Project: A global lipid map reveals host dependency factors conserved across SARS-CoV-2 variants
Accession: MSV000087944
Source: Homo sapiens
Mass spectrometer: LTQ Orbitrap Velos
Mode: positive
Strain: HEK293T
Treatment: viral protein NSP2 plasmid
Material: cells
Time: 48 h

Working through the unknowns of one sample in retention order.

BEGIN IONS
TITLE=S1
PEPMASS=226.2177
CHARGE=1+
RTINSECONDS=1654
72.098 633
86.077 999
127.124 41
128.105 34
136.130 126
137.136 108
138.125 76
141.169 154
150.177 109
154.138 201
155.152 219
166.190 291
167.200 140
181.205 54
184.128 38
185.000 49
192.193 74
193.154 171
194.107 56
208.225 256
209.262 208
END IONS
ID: Ion formula probably C14H28NO+. This scan alone may not settle the call. Much of the strong signal is not assigned to this ion.

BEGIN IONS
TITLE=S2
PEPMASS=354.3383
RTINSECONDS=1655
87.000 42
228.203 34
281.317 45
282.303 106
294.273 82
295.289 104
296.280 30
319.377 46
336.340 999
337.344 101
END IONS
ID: Ion formula probably C22H44NO2+. This scan alone may not settle the call. Much of the strong signal is not assigned to this ion.

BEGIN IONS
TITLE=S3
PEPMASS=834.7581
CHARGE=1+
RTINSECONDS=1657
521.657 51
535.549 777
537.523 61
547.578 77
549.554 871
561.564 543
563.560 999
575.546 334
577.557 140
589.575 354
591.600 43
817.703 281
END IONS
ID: Ion formula probably C52H100NO6+. This scan alone may not settle the call.

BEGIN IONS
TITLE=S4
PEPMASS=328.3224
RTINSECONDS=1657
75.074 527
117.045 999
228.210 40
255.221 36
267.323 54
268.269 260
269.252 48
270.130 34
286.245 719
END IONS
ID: Ion formula probably C20H42NO2+. Much of the strong signal is not assigned to this ion.

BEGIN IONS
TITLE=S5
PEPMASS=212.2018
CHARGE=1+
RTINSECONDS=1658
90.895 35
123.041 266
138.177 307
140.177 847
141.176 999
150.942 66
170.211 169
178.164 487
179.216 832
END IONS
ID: Ion formula probably C13H26NO+. Much of the strong signal is not assigned to this ion.

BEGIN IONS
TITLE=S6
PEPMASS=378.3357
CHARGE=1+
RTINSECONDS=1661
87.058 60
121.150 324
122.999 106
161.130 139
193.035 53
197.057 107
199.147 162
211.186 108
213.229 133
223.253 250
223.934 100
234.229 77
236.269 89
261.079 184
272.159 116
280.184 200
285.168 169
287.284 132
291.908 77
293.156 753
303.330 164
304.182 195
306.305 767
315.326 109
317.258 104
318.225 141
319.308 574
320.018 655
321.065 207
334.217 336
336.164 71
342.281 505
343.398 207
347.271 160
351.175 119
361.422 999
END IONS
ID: Ion formula probably C22H45NNaO2+. This ion alone may not settle the call. Much of the strong signal is not assigned to this ion.

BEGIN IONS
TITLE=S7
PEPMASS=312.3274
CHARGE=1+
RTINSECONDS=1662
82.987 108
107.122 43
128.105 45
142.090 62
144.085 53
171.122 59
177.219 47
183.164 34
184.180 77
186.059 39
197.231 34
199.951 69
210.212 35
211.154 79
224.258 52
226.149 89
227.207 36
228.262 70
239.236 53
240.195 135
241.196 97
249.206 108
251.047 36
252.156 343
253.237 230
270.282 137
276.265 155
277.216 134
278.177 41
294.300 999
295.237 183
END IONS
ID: Ion formula probably C20H42NO+. This ion alone may not settle the call. Much of the strong signal is not assigned to this ion.

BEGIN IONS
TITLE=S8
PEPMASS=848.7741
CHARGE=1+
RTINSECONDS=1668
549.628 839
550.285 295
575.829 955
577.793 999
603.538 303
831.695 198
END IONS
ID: The ion is C53H102NO6+. This scan alone may not settle the call. Much of the strong signal is not assigned to this ion.

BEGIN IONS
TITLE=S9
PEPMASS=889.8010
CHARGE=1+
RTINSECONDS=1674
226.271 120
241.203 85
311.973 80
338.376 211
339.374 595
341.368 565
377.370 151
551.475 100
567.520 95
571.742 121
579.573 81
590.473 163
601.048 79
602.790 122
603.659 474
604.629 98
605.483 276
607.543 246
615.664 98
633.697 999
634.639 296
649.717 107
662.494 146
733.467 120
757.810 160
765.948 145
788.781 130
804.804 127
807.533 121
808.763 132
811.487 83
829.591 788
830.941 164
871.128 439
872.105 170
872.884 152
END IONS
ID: Ion formula probably C55H105N2O6+. This ion alone may not settle the call.

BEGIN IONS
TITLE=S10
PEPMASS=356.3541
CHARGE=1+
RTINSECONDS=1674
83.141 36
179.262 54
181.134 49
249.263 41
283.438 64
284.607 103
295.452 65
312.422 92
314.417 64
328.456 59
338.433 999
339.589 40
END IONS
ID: The ion is C22H46NO2+.

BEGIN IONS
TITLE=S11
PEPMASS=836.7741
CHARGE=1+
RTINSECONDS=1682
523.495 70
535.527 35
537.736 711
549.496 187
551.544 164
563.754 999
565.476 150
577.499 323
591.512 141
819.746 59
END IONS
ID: Ion formula probably C52H102NO6+.

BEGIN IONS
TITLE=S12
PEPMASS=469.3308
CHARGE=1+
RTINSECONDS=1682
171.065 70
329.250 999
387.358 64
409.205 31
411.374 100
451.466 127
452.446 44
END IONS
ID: C28H46NaO4+; most likely C28H46O4 as [M+Na]+. No structure assigned. This scan alone may not settle the call.
Annotated peaks: 329.250 C22H33O2+

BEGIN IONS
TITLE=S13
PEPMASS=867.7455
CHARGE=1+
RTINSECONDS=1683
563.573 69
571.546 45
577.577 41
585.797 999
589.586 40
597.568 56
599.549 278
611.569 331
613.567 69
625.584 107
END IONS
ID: The ion is C54H100NaO6+. This scan alone may not settle the call. Much of the strong signal is not assigned to this ion.

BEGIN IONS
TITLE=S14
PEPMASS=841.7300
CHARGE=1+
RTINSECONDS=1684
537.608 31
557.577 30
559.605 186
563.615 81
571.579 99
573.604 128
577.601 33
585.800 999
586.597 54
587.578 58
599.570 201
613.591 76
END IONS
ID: The ion is C52H98NaO6+. This scan alone may not settle the call. Much of the strong signal is not assigned to this ion.

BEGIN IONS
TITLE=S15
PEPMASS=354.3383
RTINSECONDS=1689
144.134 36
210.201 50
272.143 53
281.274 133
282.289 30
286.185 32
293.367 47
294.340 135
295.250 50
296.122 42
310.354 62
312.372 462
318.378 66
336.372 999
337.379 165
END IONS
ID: Ion formula probably C22H44NO2+. This scan alone may not settle the call. Much of the strong signal is not assigned to this ion.

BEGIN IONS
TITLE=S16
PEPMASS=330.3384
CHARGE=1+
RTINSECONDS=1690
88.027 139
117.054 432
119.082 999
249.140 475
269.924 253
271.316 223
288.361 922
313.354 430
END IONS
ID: Ion formula probably C20H44NO2+. Much of the strong signal is not assigned to this ion.
